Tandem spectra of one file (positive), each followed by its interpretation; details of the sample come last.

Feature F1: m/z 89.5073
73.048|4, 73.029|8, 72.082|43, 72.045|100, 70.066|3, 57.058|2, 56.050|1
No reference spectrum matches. No confident formula. The spectrum may be mixed. Retention time: 11.5 min. CE 40.

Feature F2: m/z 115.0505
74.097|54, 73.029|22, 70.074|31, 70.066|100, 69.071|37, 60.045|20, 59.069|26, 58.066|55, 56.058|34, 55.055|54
Tentative composition C4H7N2O2+. This spectrum alone may not be enough to confirm it. The spectrum may be mixed. Retention time: 10.8 min. CE 40.

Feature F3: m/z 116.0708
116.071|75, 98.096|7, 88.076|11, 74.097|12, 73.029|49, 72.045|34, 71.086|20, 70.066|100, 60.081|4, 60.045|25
[M+H]+ of C5H9NO2; a weak lead is Proline, O=C(O)C1CCCN1 or something close to it. Class: Carboxylic acids and derivatives. The spectrum may be mixed. Retention time: 11.7 min. CE 40.
Annotated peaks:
- 60.045 = C2H6NO+ (loss of C3H4O)
- 70.066 = C4H8N+ (loss of CH2O2)
- 72.045 = C3H6NO+ (loss of C2H4O)
- 73.029 = C3H5O2+ (loss of C2H5N)
- 88.076 = C4H10NO+ (loss of CO)
- 116.071 = C5H10NO2+ precursor
Possible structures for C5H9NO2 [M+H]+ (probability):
- Proline, O=C(O)C1CCCN1: 0.35
- other: 0.65

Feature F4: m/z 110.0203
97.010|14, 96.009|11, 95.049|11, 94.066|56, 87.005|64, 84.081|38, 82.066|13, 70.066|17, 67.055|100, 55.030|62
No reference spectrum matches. No confident formula. Retention time: 12.1 min. CE 40.

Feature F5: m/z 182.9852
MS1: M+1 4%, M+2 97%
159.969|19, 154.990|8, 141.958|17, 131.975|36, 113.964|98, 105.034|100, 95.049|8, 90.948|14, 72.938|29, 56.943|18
Likely inorganic or metal-containing ion. Retention time: 9.9 min. CE 40.

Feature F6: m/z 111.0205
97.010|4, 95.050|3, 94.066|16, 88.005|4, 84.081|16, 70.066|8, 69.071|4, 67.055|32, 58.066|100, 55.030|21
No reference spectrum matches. No confident formula. The spectrum may be mixed. Retention time: 12.3 min. CE 40.

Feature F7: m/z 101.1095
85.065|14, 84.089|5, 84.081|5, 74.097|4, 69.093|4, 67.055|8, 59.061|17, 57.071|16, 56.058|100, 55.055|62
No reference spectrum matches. No confident formula. Small ions: 84.081 C5H10N+, 59.061 C2H7N2+, 57.071 C4H9+, 55.055 C4H7+. The spectrum may be mixed. Retention time: 10.4 min. CE 40.

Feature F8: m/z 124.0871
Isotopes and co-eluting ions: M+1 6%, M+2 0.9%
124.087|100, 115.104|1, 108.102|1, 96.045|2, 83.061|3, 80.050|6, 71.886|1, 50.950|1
Tentative composition C6H10N3+. Retention time: 11.1 min. CE 40.
Annotated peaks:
- 80.050 = C5H6N+ (loss of CH4N2)
- 83.061 = C4H7N2+ (loss of C2H3N)
- 124.087 = C6H10N3+ precursor

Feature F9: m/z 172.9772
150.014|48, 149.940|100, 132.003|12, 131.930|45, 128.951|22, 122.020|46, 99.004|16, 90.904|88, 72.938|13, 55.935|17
Likely inorganic or metal-containing ion. The spectrum may be mixed. Retention time: 13.2 min. CE 40.

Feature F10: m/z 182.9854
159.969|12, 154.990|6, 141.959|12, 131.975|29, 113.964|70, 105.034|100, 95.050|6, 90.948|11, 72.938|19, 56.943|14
Likely inorganic or metal-containing ion. Retention time: 11.8 min. CE 40.

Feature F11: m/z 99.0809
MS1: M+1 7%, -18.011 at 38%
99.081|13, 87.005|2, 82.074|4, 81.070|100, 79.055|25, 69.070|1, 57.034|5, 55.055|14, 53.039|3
Ion C6H11O+, likely [M+H]+ of C6H10O; structure open. Retention time: 13.9 min. CE 40.
Annotated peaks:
- 55.055 = C4H7+ (loss of C2H4O)
- 57.034 = C3H5O+ (loss of C3H6)
- 81.070 = C6H9+ (loss of H2O)
- 99.081 = C6H11O+ precursor
Possible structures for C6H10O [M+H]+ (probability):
- Cyclohexanone, O=C1CCCCC1: 0.13
- 3-methylcyclopentanone, CC1CCC(=O)C1: 0.08
- 4-hexen-3-one, CC=CC(=O)CC: 0.07
- other: 0.72

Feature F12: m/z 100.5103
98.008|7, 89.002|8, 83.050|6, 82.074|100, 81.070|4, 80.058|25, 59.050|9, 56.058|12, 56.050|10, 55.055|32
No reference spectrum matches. No confident formula. The spectrum may be mixed. Retention time: 13.4 min. CE 40.

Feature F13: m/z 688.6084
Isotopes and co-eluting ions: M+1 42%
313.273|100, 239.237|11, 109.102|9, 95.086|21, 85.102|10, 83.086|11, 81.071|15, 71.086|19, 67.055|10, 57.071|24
Ion C40H82NO7+, likely [M+NH4]+ of C40H78O7; structure open. Class: Glycerolipids. Retention time: 12.5 min. CE 40.
Annotated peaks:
- 57.071 = C4H9+
- 67.055 = C5H7+
- 71.086 = C5H11+
- 81.071 = C6H9+
- 83.086 = C6H11+
- 85.102 = C6H13+
- 95.086 = C7H11+
- 109.102 = C8H13+
- 239.237 = C16H31O+
Possible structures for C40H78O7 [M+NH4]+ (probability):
- CCCCCCCCCCCCCCCCCC(=O)OCC(O)COCC(O)COC(=O)CCCCCCCCCCCCCCC (in silico): 0.06
- CCCCCCCCCCCCCCCCCC(=O)OCC(COC(=O)CCCCCCCCCCCCCCC)OCC(O)CO: 0.04
- CCCCCCCCCCCCCCCCCC(=O)OCC(CO)OC(CO)COC(=O)CCCCCCCCCCCCCCC: 0.04
- other: 0.86

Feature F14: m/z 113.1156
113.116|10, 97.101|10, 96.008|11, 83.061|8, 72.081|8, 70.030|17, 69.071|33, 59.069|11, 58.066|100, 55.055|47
Tentative composition C7H14N+. The selected precursor is its M+1 isotope peak. The spectrum may be mixed. Retention time: 10.5 min. CE 40.

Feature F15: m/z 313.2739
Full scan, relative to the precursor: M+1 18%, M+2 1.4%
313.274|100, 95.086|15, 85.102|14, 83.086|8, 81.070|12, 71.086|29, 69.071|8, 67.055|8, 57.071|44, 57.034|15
Likely the lipid MG 16:0 (C19H38O4, [M+H-H2O]+). Retention time: 12.6 min. CE 40.
Annotated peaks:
- 57.034 = C3H5O+
- 57.071 = C4H9+
- 67.055 = C5H7+
- 69.071 = C5H9+
- 71.086 = C5H11+
- 81.070 = C6H9+
- 83.086 = C6H11+
- 85.102 = C6H13+
- 95.086 = C7H11+
- 313.274 = C19H37O3+ precursor

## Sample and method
Sample origin: Mus musculus
Acquired on: ABI Sciex 5600 TripleTOF
Preparation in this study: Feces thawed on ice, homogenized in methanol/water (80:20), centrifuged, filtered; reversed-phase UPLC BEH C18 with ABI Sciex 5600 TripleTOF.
Material: Feces
Treatment: ovariectomy plus saline injection
Sample: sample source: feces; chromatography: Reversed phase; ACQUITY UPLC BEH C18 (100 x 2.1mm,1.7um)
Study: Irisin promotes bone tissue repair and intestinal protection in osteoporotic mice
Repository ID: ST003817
